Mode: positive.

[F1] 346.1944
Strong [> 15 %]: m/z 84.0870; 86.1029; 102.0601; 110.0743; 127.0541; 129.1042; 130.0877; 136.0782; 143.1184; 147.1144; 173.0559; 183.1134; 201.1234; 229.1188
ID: Best ion formula, uncertain: C15H28N3O6+. This scan alone may not settle the call. It comes off at 157 s.

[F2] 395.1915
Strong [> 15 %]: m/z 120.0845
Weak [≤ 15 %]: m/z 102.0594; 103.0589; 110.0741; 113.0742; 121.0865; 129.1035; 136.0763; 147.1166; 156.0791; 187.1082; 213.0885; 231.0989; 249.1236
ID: By mass alone: 147.1166 C11H15+, 136.0763 C8H10NO+. No formula scored well. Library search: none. It comes off at 157 s.

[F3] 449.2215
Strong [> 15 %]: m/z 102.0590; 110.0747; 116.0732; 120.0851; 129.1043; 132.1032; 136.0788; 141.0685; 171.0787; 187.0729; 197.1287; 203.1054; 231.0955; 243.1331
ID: No formula scored well. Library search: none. It comes off at 158 s.

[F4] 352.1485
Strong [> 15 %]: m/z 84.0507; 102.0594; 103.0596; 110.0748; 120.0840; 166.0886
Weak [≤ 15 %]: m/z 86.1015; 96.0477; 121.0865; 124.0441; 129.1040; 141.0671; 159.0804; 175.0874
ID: Likely formula C16H21N3O6 ([M+H]+, ion C16H22N3O6+). Some main peaks are unassigned, so the spectrum may be mixed. It comes off at 159 s.

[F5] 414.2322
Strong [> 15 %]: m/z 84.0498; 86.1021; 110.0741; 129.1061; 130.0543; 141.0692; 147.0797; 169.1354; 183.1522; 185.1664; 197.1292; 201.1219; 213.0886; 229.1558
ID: Best ion formula, uncertain: C18H32N5O6+. This scan alone may not settle the call. It comes off at 159 s.

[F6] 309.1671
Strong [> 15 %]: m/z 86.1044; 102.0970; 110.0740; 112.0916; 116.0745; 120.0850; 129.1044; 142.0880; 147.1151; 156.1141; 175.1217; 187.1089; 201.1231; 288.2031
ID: Mass differences fit C6H10O5 to 147.1151, C6H12O6 to 129.1044. No formula scored well. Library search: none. It comes off at 160 s.

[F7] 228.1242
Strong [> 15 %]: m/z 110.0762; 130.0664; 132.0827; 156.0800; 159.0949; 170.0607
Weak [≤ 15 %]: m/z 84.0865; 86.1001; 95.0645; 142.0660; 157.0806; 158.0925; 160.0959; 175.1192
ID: No formula scored well. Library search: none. It comes off at 162 s.

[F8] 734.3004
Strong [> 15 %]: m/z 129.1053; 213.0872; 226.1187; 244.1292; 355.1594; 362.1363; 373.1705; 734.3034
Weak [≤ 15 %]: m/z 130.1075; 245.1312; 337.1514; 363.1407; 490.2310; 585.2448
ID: Likely formula C29H47N7O13S ([M+H]+, ion C29H48N7O13S+). It comes off at 163 s.
Peak formulas, by exact mass: 734.3034 C29H48N7O13S+ precursor | 585.2448 C22H41N4O12S+ | 244.1292 C10H18N3O4+ | 226.1187 C10H16N3O3+ | 213.0872 C9H13N2O4+

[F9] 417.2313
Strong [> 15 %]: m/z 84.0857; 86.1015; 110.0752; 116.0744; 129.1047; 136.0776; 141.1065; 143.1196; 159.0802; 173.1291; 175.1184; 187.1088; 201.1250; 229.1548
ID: No formula scored well. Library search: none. It comes off at 163 s.

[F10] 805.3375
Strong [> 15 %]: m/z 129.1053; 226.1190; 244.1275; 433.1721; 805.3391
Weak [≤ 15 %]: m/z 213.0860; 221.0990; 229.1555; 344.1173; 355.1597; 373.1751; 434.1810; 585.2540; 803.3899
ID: Best ion formula, uncertain: C32H53N8O14S+. It comes off at 165 s.
Peak formulas, by exact mass: 805.3391 C32H53N8O14S+ precursor | 229.1555 C11H21N2O3+ | 226.1190 C10H16N3O3+ | 213.0860 C7H11N5O3+•

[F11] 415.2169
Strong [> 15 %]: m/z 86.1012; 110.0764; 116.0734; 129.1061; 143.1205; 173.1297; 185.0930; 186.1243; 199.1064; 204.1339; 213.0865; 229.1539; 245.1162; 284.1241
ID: No formula scored well. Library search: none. It comes off at 165 s.

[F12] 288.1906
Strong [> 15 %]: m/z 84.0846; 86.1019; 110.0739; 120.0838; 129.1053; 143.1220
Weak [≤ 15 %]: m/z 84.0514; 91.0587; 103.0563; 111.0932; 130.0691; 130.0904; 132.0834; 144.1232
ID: Best ion formula, uncertain: C13H26N3O4+. The call may need more than this one scan. Some main peaks are unassigned, so the spectrum may be mixed. It comes off at 166 s.

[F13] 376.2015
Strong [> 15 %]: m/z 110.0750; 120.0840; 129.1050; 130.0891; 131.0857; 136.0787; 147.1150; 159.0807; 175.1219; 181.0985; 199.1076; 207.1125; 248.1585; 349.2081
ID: By mass alone: 131.0857 C10H11+. No formula scored well. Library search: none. It comes off at 166 s.

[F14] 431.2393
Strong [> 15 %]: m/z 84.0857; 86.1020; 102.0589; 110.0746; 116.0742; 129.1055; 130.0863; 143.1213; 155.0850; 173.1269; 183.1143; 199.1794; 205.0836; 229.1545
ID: By mass alone: 155.0850 C12H11+, 130.0863 C6H12NO2+. No formula scored well. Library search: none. It comes off at 166 s.

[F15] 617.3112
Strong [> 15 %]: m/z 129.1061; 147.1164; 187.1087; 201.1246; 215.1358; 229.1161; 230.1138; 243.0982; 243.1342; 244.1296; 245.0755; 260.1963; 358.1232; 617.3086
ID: By mass alone: 147.1164 C11H15+. No formula scored well. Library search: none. It comes off at 167 s.

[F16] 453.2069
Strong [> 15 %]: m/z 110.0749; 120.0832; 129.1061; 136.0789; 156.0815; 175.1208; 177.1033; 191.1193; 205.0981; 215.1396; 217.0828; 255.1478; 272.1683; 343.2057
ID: By mass alone: 156.0815 C11H10N+. No formula scored well. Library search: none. It comes off at 168 s.

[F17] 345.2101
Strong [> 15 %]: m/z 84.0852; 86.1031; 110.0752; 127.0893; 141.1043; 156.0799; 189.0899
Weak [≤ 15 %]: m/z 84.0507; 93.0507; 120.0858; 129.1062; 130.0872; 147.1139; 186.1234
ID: By mass alone: 130.0872 C6H12NO2+. No formula scored well. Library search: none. It comes off at 168 s.

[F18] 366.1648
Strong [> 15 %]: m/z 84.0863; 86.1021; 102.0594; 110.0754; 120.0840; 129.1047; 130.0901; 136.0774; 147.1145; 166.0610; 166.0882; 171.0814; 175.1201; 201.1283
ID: Best ion formula, uncertain: C17H24N3O6+. This scan alone may not settle the call. Some main peaks are unassigned, so the spectrum may be mixed. It comes off at 169 s.

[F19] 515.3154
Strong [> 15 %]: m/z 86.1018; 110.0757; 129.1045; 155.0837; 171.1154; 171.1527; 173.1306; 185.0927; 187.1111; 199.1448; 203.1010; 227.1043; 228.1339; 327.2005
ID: The ion is C23H43N6O7+. This scan alone may not settle the call. It comes off at 169 s.

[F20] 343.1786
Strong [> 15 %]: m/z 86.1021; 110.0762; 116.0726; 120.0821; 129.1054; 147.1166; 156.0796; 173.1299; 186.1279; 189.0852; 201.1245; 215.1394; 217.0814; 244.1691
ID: By mass alone: 147.1166 C11H15+. No formula scored well. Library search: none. It comes off at 170 s.

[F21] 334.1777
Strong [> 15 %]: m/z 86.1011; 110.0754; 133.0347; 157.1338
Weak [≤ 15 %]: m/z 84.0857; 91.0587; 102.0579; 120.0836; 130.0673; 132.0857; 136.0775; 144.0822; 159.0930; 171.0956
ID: Likely formula C14H27N3O4S ([M+H]+, ion C14H28N3O4S+). Some main peaks are unassigned, so the spectrum may be mixed. It comes off at 170 s.

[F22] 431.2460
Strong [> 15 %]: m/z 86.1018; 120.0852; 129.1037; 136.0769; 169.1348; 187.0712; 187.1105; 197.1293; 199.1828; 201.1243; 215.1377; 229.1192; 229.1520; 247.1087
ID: No formula scored well. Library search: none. It comes off at 170 s.

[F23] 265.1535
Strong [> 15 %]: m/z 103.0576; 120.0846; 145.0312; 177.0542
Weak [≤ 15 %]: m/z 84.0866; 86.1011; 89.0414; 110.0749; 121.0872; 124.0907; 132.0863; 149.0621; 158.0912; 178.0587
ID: Likely formula C14H20N2O3 ([M+H]+, ion C14H21N2O3+). Some main peaks are unassigned, so the spectrum may be mixed. It comes off at 171 s.

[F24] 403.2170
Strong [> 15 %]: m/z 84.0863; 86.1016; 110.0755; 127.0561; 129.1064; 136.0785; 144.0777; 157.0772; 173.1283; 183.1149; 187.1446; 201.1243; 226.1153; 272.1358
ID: No formula scored well. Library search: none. It comes off at 171 s.

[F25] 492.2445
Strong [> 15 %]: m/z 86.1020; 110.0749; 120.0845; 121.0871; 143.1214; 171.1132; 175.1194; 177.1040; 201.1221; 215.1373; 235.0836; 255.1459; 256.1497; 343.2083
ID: Best ion formula, uncertain: C28H34N3O5+. This scan alone may not settle the call. It comes off at 172 s.

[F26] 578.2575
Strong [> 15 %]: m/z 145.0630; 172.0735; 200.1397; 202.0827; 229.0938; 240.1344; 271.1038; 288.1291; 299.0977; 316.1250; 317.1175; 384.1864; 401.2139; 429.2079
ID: Likely formula C22H39N7O9S ([M+H]+, ion C22H40N7O9S+). Class: Polypeptides. It comes off at 173 s.
Peak formulas, by exact mass: 384.1864 C20H26N5OS+ | 316.1250 C11H18N5O6+ | 240.1344 C11H18N3O3+ | 229.0938 C8H13N4O4+ | 202.0827 C7H12N3O4+ | 200.1397 C9H18N3O2+ | 145.0630 C8H7N3+•

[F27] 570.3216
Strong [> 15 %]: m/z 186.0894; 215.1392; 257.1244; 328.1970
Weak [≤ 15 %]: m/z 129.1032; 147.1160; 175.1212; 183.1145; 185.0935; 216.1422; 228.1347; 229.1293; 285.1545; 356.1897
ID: Likely formula C25H43N7O8 ([M+H]+, ion C25H44N7O8+). It comes off at 173 s.
Peak formulas, by exact mass: 356.1897 C10H26N7O7+ | 285.1545 C11H25O8+ | 229.1293 C9H17N4O3+ | 228.1347 C10H18N3O3+ | 215.1392 C10H19N2O3+ | 129.1032 C6H13N2O+

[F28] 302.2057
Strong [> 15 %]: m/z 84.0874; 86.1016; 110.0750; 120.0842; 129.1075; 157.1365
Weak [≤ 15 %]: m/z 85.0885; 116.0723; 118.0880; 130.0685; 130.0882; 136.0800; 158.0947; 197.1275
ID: Best ion formula, uncertain: C14H28N3O4+. Some main peaks are unassigned, so the spectrum may be mixed. It comes off at 174 s.

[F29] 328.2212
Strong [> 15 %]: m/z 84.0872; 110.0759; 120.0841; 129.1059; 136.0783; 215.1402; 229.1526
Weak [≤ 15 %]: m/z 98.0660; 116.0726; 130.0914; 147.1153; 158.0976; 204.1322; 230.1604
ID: Best ion formula, uncertain: C16H30N3O4+. This scan alone may not settle the call. Some main peaks are unassigned, so the spectrum may be mixed. It comes off at 175 s.

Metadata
Species: Mus musculus
Mass spectrometer: maXis 4G
This injection: treatment: glycocholic acid gavage; material: ileum; extract: methanol-water (7:3)
Dataset: Bile acids gavage experiment
Repository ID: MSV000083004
